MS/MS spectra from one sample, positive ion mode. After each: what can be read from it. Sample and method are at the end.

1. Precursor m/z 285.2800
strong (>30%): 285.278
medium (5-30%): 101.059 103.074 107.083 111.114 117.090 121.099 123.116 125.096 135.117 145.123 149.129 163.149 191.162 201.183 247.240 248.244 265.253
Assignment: [M+H]+ of C18H36O2; a weak lead is Methyl heptadecanoate, CCCCCCCCCCCCCCCCC(=O)OC or something close to it. Observed at 0.8 min.

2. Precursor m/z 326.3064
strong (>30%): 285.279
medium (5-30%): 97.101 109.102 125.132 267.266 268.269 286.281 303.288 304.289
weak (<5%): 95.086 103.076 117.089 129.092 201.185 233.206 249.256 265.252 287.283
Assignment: Best ion formula, uncertain: C20H40NO2+. Observed at 0.8 min.
Peaks:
  m/z 285.279 C18H37O2+ loss of C2H3N
  m/z 267.266 C18H35O+ loss of C2H5NO
  m/z 249.256 C18H33+ loss of C2H7NO2
  m/z 125.132 C9H17+
  m/z 117.089 C6H13O2+
  m/z 109.102 C8H13+
  m/z 103.076 C5H11O2+
  m/z 97.101 C7H13+

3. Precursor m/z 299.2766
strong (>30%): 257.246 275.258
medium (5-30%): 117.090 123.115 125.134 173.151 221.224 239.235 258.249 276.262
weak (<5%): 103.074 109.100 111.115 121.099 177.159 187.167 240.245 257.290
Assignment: Best ion formula, uncertain: C18H36NO2+. What was isolated is the M+1 isotope of that ion. Observed at 1.3 min.

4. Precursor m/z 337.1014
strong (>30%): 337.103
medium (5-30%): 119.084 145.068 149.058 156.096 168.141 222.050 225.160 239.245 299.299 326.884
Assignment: Best ion formula, uncertain: C15H17N2O7+. A better scan would help confirm this. Observed at 1.4 min.

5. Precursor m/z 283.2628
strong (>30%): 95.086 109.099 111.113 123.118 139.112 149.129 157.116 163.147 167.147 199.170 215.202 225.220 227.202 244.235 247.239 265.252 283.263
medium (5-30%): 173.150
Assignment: Ion formula C18H35O2+; adduct and structure open. Observed at 1.6 min.

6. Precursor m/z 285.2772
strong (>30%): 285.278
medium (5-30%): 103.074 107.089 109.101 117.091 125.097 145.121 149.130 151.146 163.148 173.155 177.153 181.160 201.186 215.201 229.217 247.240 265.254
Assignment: Best ion formula, uncertain: C18H37O2+. Observed at 1.6 min.
Peaks:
  m/z 285.278 precursor
  m/z 229.217 C14H29O2+ loss of C4H8
  m/z 215.201 C13H27O2+ loss of C5H10
  m/z 173.155 C10H21O2+
  m/z 151.146 C11H19+
  m/z 149.130 C11H17+
  m/z 145.121 C8H17O2+
  m/z 125.097 C8H13O+
  m/z 117.091 C6H13O2+
  m/z 109.101 C8H13+
  m/z 103.074 C5H11O2+

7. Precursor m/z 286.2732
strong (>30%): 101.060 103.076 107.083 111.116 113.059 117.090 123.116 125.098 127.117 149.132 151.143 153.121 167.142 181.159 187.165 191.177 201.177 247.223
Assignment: Best ion formula, uncertain: C17H36NO2+. Observed at 1.9 min.

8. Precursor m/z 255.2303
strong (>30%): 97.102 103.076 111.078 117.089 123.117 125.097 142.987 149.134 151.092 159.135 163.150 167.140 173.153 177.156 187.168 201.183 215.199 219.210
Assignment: Best ion formula, uncertain: C16H31O2+. Observed at 1.9 min.
Peaks:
  m/z 219.210 C16H27+ loss of 2 H2O
  m/z 215.199 C13H27O2+ loss of C3H4
  m/z 201.183 C12H25O2+ loss of C4H6
  m/z 187.168 C11H23O2+ loss of C5H8
  m/z 173.153 C10H21O2+ loss of C6H10
  m/z 159.135 C9H19O2+ loss of C7H12
  m/z 125.097 C8H13O+
  m/z 123.117 C9H15+
  m/z 117.089 C6H13O2+
  m/z 111.078 C7H11O+
  m/z 103.076 C5H11O2+
  m/z 97.102 C7H13+

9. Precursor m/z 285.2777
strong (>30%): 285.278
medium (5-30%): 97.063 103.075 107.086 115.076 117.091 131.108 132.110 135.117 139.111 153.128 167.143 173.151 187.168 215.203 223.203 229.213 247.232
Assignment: [M+H]+ of C18H36O2; a weak lead is Methyl heptadecanoate, CCCCCCCCCCCCCCCCC(=O)OC or something close to it. Observed at 2.0 min.
Peaks:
  m/z 285.278 precursor
  m/z 229.213 C14H29O2+ loss of C4H8
  m/z 223.203 C15H27O+ loss of C3H10O
  m/z 187.168 C11H23O2+ loss of C7H14
  m/z 173.151 C10H21O2+
  m/z 153.128 C10H17O+
  m/z 139.111 C9H15O+
  m/z 135.117 C10H15+
  m/z 117.091 C6H13O2+
  m/z 115.076 C6H11O2+
  m/z 107.086 C8H11+
  m/z 103.075 C5H11O2+
  m/z 97.063 C6H9O+

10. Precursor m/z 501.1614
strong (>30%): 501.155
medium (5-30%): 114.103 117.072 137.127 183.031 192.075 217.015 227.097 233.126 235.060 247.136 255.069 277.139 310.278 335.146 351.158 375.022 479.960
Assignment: Best ion formula, uncertain: C20H30NaO13+. Another ion of the same compound would help confirm this. Observed at 2.2 min.

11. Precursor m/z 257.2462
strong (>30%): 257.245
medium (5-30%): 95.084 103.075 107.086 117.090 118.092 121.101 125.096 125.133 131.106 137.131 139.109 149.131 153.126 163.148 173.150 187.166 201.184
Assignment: Best ion formula, uncertain: C16H33O2+. Observed at 2.3 min.
Chance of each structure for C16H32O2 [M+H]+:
  Methyl pentadecanoate, CCCCCCCCCCCCCCC(=O)OC: 23%
  not listed: 77%
Peaks:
  m/z 257.245 precursor
  m/z 201.184 C12H25O2+ loss of C4H8
  m/z 187.166 C11H23O2+ loss of C5H10
  m/z 139.109 C9H15O+
  m/z 137.131 C10H17+
  m/z 131.106 C7H15O2+
  m/z 125.133 C9H17+
  m/z 125.096 C8H13O+
  m/z 121.101 C9H13+
  m/z 117.090 C6H13O2+
  m/z 107.086 C8H11+
  m/z 103.075 C5H11O2+
  m/z 95.084 C7H11+

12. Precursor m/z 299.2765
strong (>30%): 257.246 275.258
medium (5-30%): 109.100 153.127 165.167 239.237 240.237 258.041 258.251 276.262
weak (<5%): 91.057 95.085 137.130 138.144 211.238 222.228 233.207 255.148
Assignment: Best ion formula, uncertain: C18H36NO2+. What was isolated is the M+1 isotope of that ion. Observed at 2.4 min.

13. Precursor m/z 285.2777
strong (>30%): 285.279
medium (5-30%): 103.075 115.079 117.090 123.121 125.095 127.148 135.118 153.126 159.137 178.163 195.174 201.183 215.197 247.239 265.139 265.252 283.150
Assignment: Best ion formula, uncertain: C18H37O2+. A better scan would help confirm this. Observed at 2.5 min.

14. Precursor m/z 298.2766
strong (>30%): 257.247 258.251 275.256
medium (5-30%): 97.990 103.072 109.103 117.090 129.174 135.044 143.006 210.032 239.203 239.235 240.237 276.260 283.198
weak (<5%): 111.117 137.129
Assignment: Best ion formula, uncertain: C18H36NO2+. A better scan would help confirm this. Observed at 2.5 min.
Peaks:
  m/z 257.247 C16H33O2+ loss of C2H3N
  m/z 239.235 C16H31O+ loss of C2H5NO
  m/z 117.090 C6H13O2+
  m/z 111.117 C8H15+

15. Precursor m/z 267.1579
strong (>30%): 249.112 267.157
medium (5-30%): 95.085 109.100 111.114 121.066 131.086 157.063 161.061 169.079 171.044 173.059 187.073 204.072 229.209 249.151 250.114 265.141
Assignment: Best ion formula, uncertain: C15H23O4+. A better scan would help confirm this. Some main peaks are unassigned, so the spectrum may be mixed. Observed at 2.7 min.

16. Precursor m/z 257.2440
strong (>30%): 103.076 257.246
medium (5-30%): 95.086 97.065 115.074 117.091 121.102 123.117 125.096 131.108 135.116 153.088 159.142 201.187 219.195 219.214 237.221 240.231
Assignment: Best ion formula, uncertain: C16H33O2+. Observed at 2.8 min.

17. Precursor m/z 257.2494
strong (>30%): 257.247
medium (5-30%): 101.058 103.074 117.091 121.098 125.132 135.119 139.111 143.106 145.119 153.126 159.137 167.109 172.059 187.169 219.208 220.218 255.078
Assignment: Best ion formula, uncertain: C16H33O2+. Observed at 2.8 min.

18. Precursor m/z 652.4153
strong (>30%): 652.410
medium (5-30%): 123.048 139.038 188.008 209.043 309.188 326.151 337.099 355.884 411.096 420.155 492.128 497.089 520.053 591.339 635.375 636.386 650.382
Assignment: Best ion formula, uncertain: C28H62NO15+. A better scan would help confirm this. Observed at 3.0 min.

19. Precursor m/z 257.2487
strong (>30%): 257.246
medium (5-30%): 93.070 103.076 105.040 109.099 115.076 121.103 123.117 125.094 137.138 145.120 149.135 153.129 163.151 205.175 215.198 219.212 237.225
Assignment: Best ion formula, uncertain: C16H33O2+. Observed at 3.2 min.

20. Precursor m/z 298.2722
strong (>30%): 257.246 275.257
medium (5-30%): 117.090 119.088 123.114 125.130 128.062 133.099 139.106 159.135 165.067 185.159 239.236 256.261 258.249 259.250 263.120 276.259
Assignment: Best ion formula, uncertain: C18H36NO2+. Observed at 3.2 min.
Peaks:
  m/z 257.246 C16H33O2+ loss of C2H3N
  m/z 256.261 C16H34NO+ loss of C2H2O
  m/z 239.236 C16H31O+ loss of C2H5NO
  m/z 133.099 C10H13+
  m/z 125.130 C9H17+
  m/z 117.090 C6H13O2+

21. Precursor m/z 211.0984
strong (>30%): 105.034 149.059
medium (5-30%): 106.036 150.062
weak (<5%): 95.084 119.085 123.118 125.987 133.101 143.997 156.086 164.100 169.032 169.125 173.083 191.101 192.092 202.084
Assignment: Likely 2-(2-Hydroxyethoxy)ethyl benzoate, O=C(OCCOCCO)c1ccccc1 (C11H14O4, [M+H]+). Class: Benzene and substituted derivatives. Observed at 3.2 min.
Chance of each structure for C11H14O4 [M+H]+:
  2-(2-Hydroxyethoxy)ethyl benzoate, O=C(OCCOCCO)c1ccccc1: 74%
  not listed: 26%
Peaks:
  m/z 149.059 C9H9O2+ loss of C2H6O2
  m/z 133.101 C10H13+ loss of CH2O4
  m/z 105.034 C7H5O+ benzoyl
  m/z 95.084 C7H11+

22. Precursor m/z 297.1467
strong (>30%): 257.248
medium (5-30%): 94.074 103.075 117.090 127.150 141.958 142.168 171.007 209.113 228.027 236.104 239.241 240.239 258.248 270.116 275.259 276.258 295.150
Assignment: Best ion formula, uncertain: C19H21O3+. A better scan would help confirm this. Some main peaks are unassigned, so the spectrum may be mixed. Observed at 3.4 min.

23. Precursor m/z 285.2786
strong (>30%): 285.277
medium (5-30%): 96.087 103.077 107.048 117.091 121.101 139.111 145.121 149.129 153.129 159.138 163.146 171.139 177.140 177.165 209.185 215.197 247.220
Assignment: Best ion formula, uncertain: C18H37O2+. Observed at 3.6 min.

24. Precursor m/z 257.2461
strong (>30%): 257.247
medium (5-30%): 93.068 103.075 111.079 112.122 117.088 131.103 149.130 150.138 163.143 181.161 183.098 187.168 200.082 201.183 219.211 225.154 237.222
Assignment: Best ion formula, uncertain: C16H33O2+. Observed at 3.6 min.

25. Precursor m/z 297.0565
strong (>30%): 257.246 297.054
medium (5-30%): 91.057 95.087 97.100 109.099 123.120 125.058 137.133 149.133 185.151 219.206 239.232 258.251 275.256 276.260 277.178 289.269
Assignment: Ion formula C14H15Cl2N2O+; adduct and structure open. A better scan would help confirm this. Some main peaks are unassigned, so the spectrum may be mixed. Observed at 3.8 min.

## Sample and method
Organism: Homo sapiens
Instrument: maXis
Preparation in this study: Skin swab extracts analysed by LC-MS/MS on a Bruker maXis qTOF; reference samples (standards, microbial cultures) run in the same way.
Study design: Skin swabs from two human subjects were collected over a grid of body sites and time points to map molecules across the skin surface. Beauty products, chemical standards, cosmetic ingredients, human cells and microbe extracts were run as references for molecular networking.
Sample metadata: material: skin swab
Study: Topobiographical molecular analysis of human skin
